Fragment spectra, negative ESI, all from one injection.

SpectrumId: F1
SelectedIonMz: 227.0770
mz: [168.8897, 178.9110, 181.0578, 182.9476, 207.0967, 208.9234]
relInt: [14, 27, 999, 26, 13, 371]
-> Best ion formula, uncertain: C7H15O8-. A better scan would help confirm this. Some main peaks are unassigned, so the spectrum may be mixed. tR 6.9 min. Energy setting: 35.

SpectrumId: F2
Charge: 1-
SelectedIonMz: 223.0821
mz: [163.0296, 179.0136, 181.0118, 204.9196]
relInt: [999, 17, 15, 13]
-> Best ion formula, uncertain: C8H15O7-. This ion alone may not settle the call. Some main peaks are unassigned, so the spectrum may be mixed. tR 7.0 min. Energy setting: 35.

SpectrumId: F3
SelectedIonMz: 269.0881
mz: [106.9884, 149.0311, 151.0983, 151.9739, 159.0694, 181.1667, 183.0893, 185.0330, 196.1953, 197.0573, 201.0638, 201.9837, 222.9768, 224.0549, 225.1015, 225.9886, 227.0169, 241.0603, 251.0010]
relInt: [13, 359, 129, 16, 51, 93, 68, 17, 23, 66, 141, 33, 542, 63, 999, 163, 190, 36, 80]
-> Best ion formula, uncertain: C9H17O9-. This ion alone may not settle the call. The spectrum may be mixed. tR 7.0 min. Energy setting: 35.

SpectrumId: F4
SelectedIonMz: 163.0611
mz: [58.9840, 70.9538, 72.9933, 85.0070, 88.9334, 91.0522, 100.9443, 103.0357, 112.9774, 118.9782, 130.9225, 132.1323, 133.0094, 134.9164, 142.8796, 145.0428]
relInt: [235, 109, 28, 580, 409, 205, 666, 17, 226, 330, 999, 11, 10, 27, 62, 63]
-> Best ion formula, uncertain: C6H11O5-. Some main peaks are unassigned, so the spectrum may be mixed. tR 7.0 min. Energy setting: 35.

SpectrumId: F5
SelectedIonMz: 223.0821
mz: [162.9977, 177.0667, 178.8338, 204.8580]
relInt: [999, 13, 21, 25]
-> Best ion formula, uncertain: C8H15O7-. Some main peaks are unassigned, so the spectrum may be mixed. tR 7.1 min. Energy setting: 35.

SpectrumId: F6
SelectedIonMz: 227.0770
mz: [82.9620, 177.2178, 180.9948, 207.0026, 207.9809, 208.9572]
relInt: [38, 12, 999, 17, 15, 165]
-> Best ion formula, uncertain: C7H15O8-. A better scan would help confirm this. Some main peaks are unassigned, so the spectrum may be mixed. tR 7.2 min. Energy setting: 35.

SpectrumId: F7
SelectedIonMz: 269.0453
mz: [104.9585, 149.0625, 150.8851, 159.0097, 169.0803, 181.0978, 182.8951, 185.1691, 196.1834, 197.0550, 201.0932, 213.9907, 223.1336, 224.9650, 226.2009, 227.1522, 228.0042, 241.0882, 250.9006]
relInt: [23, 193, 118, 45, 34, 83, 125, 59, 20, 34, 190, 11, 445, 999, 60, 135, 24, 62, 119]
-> Best ion formula, uncertain: C15H9O5-. Some main peaks are unassigned, so the spectrum may be mixed. tR 7.2 min. Energy setting: 35.

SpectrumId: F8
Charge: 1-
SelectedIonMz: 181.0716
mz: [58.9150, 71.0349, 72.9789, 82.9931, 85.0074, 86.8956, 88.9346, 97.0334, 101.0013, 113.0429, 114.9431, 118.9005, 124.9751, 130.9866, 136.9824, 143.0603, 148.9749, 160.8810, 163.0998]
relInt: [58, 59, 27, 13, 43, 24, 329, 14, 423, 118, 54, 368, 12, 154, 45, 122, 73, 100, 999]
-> Best ion formula, uncertain: C6H13O6-. Some main peaks are unassigned, so the spectrum may be mixed. tR 7.2 min. Energy setting: 35.

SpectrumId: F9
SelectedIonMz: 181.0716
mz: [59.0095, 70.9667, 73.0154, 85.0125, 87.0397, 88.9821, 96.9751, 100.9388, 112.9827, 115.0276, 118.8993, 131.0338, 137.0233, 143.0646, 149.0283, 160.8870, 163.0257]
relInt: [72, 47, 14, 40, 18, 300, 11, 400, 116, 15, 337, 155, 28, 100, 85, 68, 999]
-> Best ion formula, uncertain: C6H13O6-. Some main peaks are unassigned, so the spectrum may be mixed. tR 7.3 min. Energy setting: 35.

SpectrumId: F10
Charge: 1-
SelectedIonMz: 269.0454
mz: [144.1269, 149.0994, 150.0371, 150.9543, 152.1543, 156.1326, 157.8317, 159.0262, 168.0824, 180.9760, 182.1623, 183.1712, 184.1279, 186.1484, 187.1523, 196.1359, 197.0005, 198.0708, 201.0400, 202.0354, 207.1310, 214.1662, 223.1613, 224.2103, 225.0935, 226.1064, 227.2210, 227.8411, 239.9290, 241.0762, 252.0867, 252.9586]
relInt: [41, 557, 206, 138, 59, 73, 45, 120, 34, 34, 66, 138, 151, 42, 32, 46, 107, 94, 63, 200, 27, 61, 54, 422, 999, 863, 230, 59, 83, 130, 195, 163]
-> Best ion formula, uncertain: C15H9O5-. Some main peaks are unassigned, so the spectrum may be mixed. tR 7.3 min. Energy setting: 35.

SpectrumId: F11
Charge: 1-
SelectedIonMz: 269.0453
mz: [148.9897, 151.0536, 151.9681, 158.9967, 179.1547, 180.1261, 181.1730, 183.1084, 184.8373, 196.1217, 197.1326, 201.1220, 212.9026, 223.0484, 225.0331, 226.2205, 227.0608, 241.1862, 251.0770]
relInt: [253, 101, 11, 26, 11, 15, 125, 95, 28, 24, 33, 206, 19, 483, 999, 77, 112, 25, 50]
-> Best ion formula, uncertain: C15H9O5-. A better scan would help confirm this. Some main peaks are unassigned, so the spectrum may be mixed. tR 7.4 min. Energy setting: 35.

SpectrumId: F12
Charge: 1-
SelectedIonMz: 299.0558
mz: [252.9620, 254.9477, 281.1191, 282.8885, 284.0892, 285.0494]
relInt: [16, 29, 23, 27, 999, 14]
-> Best ion formula, uncertain: C16H11O6-. Some main peaks are unassigned, so the spectrum may be mixed. tR 7.4 min. Energy setting: 35.

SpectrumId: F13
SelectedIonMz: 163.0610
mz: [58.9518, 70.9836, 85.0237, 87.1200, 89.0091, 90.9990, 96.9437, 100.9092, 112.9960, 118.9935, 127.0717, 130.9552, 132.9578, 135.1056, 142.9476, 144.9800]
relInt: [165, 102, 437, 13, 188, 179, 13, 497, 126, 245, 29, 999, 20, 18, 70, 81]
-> Best ion formula, uncertain: C6H11O5-. Some main peaks are unassigned, so the spectrum may be mixed. tR 7.4 min. Energy setting: 35.

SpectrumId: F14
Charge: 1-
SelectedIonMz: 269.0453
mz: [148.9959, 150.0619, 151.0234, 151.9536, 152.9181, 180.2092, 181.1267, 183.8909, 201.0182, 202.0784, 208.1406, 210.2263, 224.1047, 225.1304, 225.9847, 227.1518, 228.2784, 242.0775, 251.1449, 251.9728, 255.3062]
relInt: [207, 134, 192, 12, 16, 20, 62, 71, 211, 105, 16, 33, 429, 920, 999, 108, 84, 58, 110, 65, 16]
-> Best ion formula, uncertain: C15H9O5-. A better scan would help confirm this. Some main peaks are unassigned, so the spectrum may be mixed. tR 7.4 min. Energy setting: 35.

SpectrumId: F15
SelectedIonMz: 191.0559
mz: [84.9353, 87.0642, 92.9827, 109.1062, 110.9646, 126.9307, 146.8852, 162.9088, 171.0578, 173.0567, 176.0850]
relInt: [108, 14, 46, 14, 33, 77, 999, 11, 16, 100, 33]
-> Best ion formula, uncertain: C7H11O6-. Some main peaks are unassigned, so the spectrum may be mixed. tR 7.5 min. Energy setting: 35.

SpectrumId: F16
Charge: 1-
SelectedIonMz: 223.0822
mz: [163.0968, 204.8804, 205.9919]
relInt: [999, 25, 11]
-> Best ion formula, uncertain: C8H15O7-. This ion alone may not settle the call. tR 7.5 min. Energy setting: 35.

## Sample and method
Listed for the study as a whole: Petroselinum crispum, blank sample
Instrument: LTQ-FT (Thermo Fisher Scientific)
Run details: organism: Petroselinum crispum; treatment: greenhouse grown; tissue: shoot; cultivar: Paramount
Title: LC-MS analysis of parsley
Repository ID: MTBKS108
